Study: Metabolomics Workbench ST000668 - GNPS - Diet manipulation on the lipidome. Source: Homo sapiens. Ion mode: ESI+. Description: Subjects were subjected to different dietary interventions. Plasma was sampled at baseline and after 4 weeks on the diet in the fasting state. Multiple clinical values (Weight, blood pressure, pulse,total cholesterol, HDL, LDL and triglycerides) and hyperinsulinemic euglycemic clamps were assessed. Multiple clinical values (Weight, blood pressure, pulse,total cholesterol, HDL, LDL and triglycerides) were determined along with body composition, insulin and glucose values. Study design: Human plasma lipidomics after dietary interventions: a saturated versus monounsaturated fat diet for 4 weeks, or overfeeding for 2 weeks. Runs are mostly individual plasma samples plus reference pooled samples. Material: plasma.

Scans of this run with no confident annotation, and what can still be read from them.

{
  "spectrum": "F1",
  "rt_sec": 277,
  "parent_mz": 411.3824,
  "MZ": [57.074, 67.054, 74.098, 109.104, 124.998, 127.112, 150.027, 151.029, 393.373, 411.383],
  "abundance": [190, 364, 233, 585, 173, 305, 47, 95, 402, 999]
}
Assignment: Mass differences fit H2O to 393.373. By mass alone: 127.112 C8H15O+, 67.054 C5H7+. Formula: undetermined. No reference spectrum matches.

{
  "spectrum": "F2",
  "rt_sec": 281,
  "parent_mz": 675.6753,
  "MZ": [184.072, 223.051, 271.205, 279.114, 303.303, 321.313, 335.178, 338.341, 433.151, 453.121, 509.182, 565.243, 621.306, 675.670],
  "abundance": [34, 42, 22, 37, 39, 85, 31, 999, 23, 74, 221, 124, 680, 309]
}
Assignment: Ion formula C44H87N2O2+; adduct and structure open.

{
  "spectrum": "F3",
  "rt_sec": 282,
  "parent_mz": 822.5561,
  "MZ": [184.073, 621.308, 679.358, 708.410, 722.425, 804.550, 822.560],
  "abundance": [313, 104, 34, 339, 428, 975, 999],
  "assignment": ["C5H15NO4P+", "", "", "", "", "C46H79NO8P+ loss of H2O", "C46H81NO9P+ (precursor)"]
}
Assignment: Likely the lipid PC 38:6;O (C46H80NO9P, [M+H]+). A better scan would help confirm this.

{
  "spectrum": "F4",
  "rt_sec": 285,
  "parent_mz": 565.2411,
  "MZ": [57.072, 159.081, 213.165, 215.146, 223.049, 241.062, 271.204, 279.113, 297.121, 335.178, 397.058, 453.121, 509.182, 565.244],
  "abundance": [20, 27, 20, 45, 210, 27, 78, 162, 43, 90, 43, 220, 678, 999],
  "assignment": ["", "", "", "", "C4H17O6P2+", "", "C19H27O+", "C15H20O3P+", "", "C26H23+", "C17H19O7P2+ loss of C12H24", "C21H27O7P2+ loss of C8H16", "C25H35O7P2+ loss of C4H8", "C29H43O7P2+ (precursor)"]
}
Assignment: Tentative composition C29H43O7P2+.

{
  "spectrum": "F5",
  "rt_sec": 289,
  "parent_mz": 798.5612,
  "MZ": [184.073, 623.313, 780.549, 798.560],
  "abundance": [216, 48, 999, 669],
  "assignment": ["C5H15NO4P+", "", "C44H79NO8P+ loss of H2O", "C44H81NO9P+ (precursor)"]
}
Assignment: Ion C44H81NO9P+, likely [M+H]+ of C44H80NO9P; structure open.

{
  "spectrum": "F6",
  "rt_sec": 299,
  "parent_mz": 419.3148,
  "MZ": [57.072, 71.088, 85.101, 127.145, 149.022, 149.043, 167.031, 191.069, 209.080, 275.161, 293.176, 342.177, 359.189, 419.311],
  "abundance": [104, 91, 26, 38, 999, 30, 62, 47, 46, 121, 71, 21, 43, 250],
  "assignment": ["", "", "", "", "C8H5O3+", "", "", "", "C11H13O4+", "", "", "", "", "C26H43O4+ (precursor)"]
}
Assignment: [M+H]+ of C26H42O4; a weak lead is Diisononyl phthalate, CC(C)CCCCCCOC(=O)c1ccccc1C(=O)OCCCCCCC(C)C or something close to it. A better scan would help confirm this.
Chance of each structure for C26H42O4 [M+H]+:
- Diisononyl phthalate, CC(C)CCCCCCOC(=O)c1ccccc1C(=O)OCCCCCCC(C)C (0.36)
- Bis(3,5,5-trimethylhexyl) phthalate, CC(CCOC(=O)c1ccccc1C(=O)OCCC(C)CC(C)(C)C)CC(C)(C)C (0.08)
- Dinonyl phthalate, CCCCCCCCCOC(=O)c1ccccc1C(=O)OCCCCCCCCC (0.04)
- something else (0.52)

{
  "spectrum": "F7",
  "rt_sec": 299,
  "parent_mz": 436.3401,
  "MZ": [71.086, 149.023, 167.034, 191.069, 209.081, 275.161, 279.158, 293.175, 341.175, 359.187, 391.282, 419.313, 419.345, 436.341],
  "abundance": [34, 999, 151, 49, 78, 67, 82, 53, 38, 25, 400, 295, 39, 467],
  "assignment": ["", "C8H5O3+", "C8H7O4+", "C11H11O3+", "C11H13O4+", "", "C16H23O4+ loss of C10H23N", "C17H25O4+ loss of C9H21N", "", "", "C24H39O4+ loss of C2H7N", "C26H43O4+ loss of NH3", "", "C26H46NO4+ (precursor)"]
}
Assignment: [M+NH4]+ of C26H42O4; probably Diisononyl phthalate, CC(C)CCCCCCOC(=O)c1ccccc1C(=O)OCCCCCCC(C)C or a near isomer. Class: Benzene and substituted derivatives.
Chance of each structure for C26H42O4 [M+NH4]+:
- Diisononyl phthalate, CC(C)CCCCCCOC(=O)c1ccccc1C(=O)OCCCCCCC(C)C (0.75)
- Bis(3,5,5-trimethylhexyl) phthalate, CC(CCOC(=O)c1ccccc1C(=O)OCCC(C)CC(C)(C)C)CC(C)(C)C (0.06)
- Dinonyl phthalate, CCCCCCCCCOC(=O)c1ccccc1C(=O)OCCCCCCCCC (0.03)
- something else (0.16)

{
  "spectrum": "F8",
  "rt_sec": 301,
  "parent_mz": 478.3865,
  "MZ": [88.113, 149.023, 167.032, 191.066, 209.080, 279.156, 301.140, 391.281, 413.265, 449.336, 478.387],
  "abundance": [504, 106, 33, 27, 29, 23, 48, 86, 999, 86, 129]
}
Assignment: Tentative composition C29H52NO4+. A better scan would help confirm this. Some main peaks are unassigned, so the spectrum may be mixed.

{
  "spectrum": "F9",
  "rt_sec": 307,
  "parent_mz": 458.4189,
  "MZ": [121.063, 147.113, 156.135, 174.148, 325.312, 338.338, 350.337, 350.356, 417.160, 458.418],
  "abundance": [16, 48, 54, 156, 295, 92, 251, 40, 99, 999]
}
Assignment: Tentative composition C27H56NO4+. A better scan would help confirm this.

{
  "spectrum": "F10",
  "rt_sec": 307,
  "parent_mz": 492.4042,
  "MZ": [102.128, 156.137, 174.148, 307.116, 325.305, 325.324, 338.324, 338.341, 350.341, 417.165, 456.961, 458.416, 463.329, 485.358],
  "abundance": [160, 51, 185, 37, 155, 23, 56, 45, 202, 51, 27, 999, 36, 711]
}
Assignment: Tentative composition C30H54NO4+. A better scan would help confirm this. Some main peaks are unassigned, so the spectrum may be mixed.

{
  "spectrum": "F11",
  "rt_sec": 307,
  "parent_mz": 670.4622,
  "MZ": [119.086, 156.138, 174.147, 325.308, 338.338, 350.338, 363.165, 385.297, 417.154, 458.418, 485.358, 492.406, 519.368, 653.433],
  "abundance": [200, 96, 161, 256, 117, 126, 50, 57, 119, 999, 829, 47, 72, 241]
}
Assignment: By mass alone: 156.138 C9H18NO+, 119.086 C9H11+. Formula: undetermined. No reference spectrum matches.

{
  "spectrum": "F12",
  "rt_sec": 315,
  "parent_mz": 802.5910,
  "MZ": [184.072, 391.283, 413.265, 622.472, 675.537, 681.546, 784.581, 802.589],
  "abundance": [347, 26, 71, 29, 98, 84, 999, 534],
  "assignment": ["C5H15NO4P+", "", "C19H42O7P+", "", "", "", "C44H83NO8P+ loss of H2O", "C44H85NO9P+ (precursor)"]
}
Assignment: A weak lead: PC 36:2;O, C44H84NO9P, [M+H]+.

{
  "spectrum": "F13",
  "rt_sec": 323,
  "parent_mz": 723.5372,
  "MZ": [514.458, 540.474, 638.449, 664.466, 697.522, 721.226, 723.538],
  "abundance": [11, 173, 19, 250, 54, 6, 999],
  "assignment": ["", "", "C34H66NNaO6P+ loss of C5H11N", "C36H68NNaO6P+ loss of C3H9N", "C37H75N2NaO6P+ loss of C2H2", "", "C39H77N2NaO6P+ (precursor)"]
}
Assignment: A weak lead: SM 34:2;O2, C39H77N2O6P, [M+Na]+.

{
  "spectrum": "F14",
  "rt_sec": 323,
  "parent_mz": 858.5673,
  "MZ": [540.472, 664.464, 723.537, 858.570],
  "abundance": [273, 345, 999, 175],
  "assignment": ["C31H62N3O4+", "", "C43H71N4O5+ loss of C7H5NO2", "C50H76N5O7+ (precursor)"]
}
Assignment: Tentative composition C50H76N5O7+. This ion alone may not settle the call.

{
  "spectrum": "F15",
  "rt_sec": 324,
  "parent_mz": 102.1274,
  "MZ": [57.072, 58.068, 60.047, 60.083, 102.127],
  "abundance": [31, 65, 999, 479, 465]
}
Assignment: Tentative composition C6H16N+. Some main peaks are unassigned, so the spectrum may be mixed.
